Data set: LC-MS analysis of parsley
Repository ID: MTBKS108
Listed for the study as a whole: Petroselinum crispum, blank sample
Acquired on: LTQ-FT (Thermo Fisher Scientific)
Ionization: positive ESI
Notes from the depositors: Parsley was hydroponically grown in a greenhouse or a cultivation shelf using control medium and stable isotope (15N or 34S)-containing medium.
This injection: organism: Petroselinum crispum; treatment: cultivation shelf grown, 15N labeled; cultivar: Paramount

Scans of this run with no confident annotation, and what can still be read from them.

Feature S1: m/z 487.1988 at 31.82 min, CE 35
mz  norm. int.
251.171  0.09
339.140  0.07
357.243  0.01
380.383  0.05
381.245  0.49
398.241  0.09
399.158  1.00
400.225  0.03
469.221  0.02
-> Tentative formulas, best first: C25H32FN4OS2+, score 0.15.

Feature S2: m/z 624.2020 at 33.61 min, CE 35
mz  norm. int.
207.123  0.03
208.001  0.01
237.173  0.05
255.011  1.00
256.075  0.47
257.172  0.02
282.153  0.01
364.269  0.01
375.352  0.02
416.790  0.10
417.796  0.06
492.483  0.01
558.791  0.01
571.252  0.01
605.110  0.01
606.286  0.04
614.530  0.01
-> Unknown.

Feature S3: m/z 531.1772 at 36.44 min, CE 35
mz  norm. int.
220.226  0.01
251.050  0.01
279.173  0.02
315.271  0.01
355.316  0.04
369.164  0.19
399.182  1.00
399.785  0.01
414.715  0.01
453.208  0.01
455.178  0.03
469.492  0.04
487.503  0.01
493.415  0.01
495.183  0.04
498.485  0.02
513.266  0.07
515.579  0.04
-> Tentative formulas, best first: C24H32N2NaO8S+, score 0.35.

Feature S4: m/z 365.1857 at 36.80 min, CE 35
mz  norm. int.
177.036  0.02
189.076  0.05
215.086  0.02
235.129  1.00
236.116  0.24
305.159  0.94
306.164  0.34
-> Best ion formula, uncertain: C22H25N2O3+. Some main peaks are unassigned, so the spectrum may be mixed.

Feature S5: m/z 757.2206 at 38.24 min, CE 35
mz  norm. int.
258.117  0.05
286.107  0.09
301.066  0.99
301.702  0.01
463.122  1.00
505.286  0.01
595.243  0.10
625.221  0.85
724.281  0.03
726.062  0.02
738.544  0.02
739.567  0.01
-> Tentative formulas, best first: C37H38N2NaO14+, score 0.15.

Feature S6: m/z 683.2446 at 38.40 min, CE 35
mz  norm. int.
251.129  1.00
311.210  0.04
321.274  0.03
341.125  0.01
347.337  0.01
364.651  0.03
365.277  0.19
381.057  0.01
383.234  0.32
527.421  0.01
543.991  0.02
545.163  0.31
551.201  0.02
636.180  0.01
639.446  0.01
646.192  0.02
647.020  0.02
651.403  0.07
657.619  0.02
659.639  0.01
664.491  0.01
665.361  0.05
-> Tentative formulas, best first: C34H39N2O13+, score 0.26.

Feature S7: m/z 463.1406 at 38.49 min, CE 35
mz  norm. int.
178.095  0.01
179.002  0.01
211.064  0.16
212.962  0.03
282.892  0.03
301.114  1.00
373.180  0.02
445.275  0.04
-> Tentative formulas, best first: C15H31N2O10S2+, score 0.24.

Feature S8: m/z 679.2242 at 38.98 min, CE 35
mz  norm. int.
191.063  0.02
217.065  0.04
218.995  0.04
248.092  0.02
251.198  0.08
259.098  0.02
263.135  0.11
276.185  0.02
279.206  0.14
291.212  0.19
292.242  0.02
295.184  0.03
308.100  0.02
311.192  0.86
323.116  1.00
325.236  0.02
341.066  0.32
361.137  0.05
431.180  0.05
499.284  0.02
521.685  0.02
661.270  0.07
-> Best ion formula, uncertain: C30H40NaO16+. This scan alone may not settle the call. Some main peaks are unassigned, so the spectrum may be mixed.

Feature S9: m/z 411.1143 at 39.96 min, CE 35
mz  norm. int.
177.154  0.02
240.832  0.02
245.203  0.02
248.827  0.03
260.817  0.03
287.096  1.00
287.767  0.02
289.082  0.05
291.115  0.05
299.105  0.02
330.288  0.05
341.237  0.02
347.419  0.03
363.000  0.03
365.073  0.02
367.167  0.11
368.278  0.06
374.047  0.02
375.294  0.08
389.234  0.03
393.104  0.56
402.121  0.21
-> Neutral losses: H2O to 393.104. Tentative formulas, best first: C16H19N4O9+, score 0.24.

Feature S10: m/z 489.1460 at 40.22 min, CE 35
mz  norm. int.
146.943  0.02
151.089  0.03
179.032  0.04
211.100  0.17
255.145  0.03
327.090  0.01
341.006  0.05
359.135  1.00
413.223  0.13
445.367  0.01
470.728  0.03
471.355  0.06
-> Not annotated.

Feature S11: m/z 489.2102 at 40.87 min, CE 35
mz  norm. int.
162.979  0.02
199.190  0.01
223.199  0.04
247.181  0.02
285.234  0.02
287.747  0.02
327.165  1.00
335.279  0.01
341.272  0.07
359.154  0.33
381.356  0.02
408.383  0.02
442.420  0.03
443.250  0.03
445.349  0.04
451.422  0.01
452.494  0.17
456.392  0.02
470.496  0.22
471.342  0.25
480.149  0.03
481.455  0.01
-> Tentative formulas, best first: C19H38O12P+, score 0.14.

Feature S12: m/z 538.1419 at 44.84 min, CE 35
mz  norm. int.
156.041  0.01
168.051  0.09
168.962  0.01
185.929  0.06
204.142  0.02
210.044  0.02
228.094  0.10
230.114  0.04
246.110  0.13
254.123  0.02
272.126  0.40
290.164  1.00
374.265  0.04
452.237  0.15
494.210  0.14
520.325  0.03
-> Not annotated.

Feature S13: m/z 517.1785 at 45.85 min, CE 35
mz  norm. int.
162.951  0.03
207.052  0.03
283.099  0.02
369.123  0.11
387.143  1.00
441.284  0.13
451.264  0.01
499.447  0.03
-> Tentative formulas, best first: C29H29N2O5S+, score 0.08.

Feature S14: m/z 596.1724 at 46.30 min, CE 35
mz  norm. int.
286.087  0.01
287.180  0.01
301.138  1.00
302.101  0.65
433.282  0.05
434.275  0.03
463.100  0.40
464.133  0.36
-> Tentative formulas, best first: C25H30N3O14+, score 0.80; C28H31NNaO12+, score 0.12. Top candidate: [M+H]+ of C25H29N3O14.

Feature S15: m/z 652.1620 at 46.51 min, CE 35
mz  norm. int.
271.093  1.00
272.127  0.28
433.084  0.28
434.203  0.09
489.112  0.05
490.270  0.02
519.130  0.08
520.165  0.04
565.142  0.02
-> Tentative formulas, best first: C20H35N3O19P+, score 0.30.

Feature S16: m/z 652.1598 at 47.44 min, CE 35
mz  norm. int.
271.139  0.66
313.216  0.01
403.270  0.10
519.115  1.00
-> Best ion formula, uncertain: C29H31O17+. What was isolated is the M+1 isotope of that ion.

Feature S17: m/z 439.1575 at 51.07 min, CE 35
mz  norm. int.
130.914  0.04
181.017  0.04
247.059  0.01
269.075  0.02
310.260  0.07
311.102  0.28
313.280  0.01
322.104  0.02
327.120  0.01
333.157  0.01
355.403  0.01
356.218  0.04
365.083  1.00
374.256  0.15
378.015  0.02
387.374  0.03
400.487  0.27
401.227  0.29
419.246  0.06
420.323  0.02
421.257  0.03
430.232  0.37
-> Reads as multiply charged ion. Another ion of the same compound would help confirm this.

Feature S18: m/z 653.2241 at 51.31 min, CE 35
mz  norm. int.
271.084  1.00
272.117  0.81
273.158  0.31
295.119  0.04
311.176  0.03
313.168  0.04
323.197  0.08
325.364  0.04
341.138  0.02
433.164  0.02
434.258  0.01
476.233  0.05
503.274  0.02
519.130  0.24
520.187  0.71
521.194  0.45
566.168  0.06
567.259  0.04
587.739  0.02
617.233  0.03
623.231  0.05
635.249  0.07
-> Tentative formulas, best first: C35H33N4O9+, score 0.09.

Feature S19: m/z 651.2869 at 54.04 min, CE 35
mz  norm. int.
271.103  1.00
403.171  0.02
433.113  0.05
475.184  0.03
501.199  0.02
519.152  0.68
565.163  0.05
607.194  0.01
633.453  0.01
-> Tentative formulas, best first: C30H43N4O12+, score 0.11. The spectrum may be mixed.

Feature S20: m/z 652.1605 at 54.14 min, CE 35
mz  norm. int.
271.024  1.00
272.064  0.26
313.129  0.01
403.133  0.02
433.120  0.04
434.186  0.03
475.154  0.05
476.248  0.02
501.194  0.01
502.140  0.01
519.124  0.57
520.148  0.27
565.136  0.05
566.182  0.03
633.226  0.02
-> Tentative formulas, best first: C20H35N3O19P+, score 0.42.

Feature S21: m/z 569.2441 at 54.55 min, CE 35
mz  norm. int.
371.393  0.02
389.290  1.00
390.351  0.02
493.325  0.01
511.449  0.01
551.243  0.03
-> Tentative formulas, best first: C24H41O15+, score 0.73.

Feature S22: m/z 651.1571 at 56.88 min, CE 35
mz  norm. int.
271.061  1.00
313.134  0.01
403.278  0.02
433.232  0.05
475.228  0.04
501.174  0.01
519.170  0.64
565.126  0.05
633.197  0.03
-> Tentative formulas, best first: C21H37N2O17P2+, score 0.11.
